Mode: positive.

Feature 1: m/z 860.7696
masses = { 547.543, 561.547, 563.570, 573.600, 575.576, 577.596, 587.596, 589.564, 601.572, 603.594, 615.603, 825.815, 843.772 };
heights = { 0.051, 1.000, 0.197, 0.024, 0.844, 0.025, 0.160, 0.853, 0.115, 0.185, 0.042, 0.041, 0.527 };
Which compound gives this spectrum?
Best ion formula, uncertain: C54H102NO6+. Retention 70.2 min.
Peaks:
- 547.543: C37H71O2+
- 575.576: C39H75O2+

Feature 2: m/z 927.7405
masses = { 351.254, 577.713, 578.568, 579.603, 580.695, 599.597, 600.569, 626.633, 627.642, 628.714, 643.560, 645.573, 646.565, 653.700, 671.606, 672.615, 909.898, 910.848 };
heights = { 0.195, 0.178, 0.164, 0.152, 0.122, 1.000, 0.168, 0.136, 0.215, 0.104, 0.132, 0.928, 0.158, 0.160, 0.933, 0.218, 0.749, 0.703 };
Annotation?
Ion formula C59H100NaO6+; adduct and structure open. A better scan would help confirm this. Retention 70.3 min.

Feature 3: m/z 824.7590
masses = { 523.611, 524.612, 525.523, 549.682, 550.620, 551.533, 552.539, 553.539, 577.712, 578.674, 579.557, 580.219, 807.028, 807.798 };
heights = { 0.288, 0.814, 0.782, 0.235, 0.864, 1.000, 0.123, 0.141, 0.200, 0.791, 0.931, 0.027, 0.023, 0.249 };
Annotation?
Best ion formula, uncertain: C51H100NO6+. The selected precursor is its M+2 isotope peak. Retention 70.3 min.

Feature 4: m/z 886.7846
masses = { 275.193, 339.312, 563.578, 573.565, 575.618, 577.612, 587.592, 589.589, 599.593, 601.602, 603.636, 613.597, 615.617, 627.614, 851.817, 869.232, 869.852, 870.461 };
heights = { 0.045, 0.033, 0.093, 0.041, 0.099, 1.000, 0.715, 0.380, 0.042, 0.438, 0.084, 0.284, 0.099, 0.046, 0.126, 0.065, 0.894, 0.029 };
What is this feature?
Best ion formula, uncertain: C56H104NO6+. Retention 70.4 min.

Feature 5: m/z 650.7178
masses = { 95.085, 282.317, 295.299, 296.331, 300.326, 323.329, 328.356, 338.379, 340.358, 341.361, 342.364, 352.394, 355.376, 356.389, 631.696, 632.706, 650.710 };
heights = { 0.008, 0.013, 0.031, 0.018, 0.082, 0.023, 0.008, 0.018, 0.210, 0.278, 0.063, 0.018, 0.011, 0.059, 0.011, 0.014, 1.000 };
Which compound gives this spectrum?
Reads as inorganic or metal-containing ion. A better scan would help confirm this. Retention 70.4 min.

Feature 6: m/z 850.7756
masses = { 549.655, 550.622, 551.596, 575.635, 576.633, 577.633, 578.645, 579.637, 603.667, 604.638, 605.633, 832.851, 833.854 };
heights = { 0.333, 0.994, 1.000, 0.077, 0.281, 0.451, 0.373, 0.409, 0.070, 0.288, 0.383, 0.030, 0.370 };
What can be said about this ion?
Best ion formula, uncertain: C53H102NO6+. The selected precursor is its M+2 isotope peak. Retention 70.4 min.

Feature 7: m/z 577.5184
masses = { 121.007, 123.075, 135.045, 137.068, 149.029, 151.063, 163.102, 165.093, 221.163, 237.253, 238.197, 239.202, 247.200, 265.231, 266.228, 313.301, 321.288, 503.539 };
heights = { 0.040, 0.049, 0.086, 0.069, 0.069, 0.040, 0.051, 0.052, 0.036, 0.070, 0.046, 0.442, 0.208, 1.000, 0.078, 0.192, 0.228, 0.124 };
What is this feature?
Ion formula C37H69O4+; adduct and structure open. A better scan would help confirm this. Retention 70.4 min.

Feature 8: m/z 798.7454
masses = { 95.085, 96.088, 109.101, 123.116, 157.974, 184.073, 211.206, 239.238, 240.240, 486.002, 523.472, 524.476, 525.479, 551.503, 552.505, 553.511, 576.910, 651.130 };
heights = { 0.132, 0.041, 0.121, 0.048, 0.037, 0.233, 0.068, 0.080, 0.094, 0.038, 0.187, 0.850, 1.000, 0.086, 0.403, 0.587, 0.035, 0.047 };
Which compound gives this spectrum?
Best ion formula, uncertain: C49H98NO6+. The selected precursor is its M+2 isotope peak. Retention 70.4 min.

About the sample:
Sample origin: Homo sapiens
Acquired on: LTQ Orbitrap Velos
Treatment: MERS-CoV delta16 mutant infection
Method: lipidomics, positive mode
Time: 18 hours
Material: Calu-3 2B4 cells
Data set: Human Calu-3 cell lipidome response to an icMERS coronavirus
